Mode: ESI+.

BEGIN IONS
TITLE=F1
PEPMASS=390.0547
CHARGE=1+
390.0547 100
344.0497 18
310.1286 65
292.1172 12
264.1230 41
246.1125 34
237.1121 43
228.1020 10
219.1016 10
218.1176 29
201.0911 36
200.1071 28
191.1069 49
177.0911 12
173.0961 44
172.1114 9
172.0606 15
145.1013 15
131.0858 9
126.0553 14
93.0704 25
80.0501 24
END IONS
Losses from the precursor: CH2O2 to 344.0497. Small ions: 173.0961 C12H13O+, 145.1013 C11H13+, 131.0858 C10H11+, 126.0553 C6H8NO2+, 93.0704 C7H9+, 80.0501 C5H6N+. Formula: undetermined. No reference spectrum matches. Eluted at 4.6 min.

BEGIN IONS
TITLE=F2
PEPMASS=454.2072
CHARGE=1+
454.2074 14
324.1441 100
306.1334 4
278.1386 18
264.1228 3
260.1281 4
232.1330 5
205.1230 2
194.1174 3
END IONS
Best ion formula, uncertain: C22H32NO9+. (p = 0.87). Eluted at 4.3 min.
Peak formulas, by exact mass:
454.2074 = C22H32NO9+ precursor
324.1441 = C16H22NO6+
278.1386 = C15H20NO4+
232.1330 = C14H18NO2+

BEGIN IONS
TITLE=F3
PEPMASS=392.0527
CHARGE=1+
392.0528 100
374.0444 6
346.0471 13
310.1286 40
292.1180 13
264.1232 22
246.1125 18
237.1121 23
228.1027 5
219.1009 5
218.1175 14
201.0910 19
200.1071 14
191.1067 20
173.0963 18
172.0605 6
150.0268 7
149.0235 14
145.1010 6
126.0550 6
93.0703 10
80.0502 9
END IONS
Losses from the precursor: H2O to 374.0444, CH2O2 to 346.0471. Small ions: 173.0963 C12H13O+, 149.0235 C8H5O3+, 126.0550 C6H8NO2+, 93.0703 C7H9+. Formula: undetermined. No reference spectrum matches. Eluted at 4.5 min.

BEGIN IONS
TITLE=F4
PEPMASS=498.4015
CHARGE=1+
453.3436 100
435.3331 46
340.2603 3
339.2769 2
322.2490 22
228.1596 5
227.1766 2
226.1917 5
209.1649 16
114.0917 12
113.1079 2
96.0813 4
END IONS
Small ions: 114.0917 C6H12NO+. Formula: undetermined. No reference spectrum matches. Eluted at 4.5 min.

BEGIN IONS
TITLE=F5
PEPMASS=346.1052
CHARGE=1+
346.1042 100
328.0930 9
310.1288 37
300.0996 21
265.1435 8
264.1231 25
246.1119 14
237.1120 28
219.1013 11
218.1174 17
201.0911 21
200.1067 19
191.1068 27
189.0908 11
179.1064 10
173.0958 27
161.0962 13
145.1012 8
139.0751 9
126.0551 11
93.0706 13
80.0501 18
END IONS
Best ion formula, uncertain: C15H21ClNO6+. (p = 0.79). Eluted at 4.4 min.
Peak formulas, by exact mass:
346.1042 = C15H21ClNO6+ precursor
310.1288 = C15H20NO6+ (HCl lost)
300.0996 = C14H19ClNO4+ (CH2O2 lost)
265.1435 = C15H21O4+ (ClNO2 lost)
264.1231 = C14H18NO4+ (CH3ClO2 lost)
237.1120 = C13H17O4+
219.1013 = C13H15O3+
218.1174 = C13H16NO2+
201.0911 = C13H13O2+
200.1067 = C13H14NO+
191.1068 = C12H15O2+
189.0908 = C12H13O2+
179.1064 = C11H15O2+
173.0958 = C12H13O+
161.0962 = C11H13O+
145.1012 = C11H13+
139.0751 = C8H11O2+
126.0551 = C6H8NO2+
93.0706 = C7H9+
80.0501 = C5H6N+

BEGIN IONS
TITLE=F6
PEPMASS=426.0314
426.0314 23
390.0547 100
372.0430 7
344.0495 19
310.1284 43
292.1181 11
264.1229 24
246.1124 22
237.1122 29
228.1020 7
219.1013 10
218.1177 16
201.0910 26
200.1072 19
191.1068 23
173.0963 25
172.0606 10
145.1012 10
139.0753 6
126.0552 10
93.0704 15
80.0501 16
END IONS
Losses from the precursor: HCl to 390.0547. Small ions: 145.1012 C11H13+, 126.0552 C6H8NO2+, 93.0704 C7H9+, 80.0501 C5H6N+. Formula: undetermined. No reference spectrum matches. Eluted at 4.2 min.

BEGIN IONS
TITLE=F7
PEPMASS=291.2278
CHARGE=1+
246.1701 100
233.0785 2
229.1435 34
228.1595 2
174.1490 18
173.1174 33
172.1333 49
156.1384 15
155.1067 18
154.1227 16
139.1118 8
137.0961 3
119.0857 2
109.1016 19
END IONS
Ion C14H31N2O4+, likely [M+NH4]+ of C14H27NO4; structure open. (p = 0.77). Eluted at 4.4 min.
Peak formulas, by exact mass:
246.1701 = C12H24NO4+ (C2H7N lost)
174.1490 = C9H20NO2+
173.1174 = C9H17O3+
172.1333 = C9H18NO2+
156.1384 = C9H18NO+
155.1067 = C9H15O2+
154.1227 = C9H16NO+
139.1118 = C9H15O+
109.1016 = C8H13+

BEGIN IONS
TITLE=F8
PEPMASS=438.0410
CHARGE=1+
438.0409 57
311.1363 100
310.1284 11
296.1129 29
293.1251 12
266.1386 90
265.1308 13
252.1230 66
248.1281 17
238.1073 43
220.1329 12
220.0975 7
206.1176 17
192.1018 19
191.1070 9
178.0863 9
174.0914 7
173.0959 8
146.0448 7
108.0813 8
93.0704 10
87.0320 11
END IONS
Small ions: 174.0914 C11H12NO+, 108.0813 C7H10N+, 93.0704 C7H9+. Formula: undetermined. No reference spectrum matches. Eluted at 4.4 min.

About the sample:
Sample origin: Pseudo-nitzschia multiseries
Acquired on: Q Exactive
Method: Q Exactive, positive mode, top5 DDA
Extract: 20% methanol
Material: cell extract
Data set: Pseudonitzschia Cell Extracts 191228
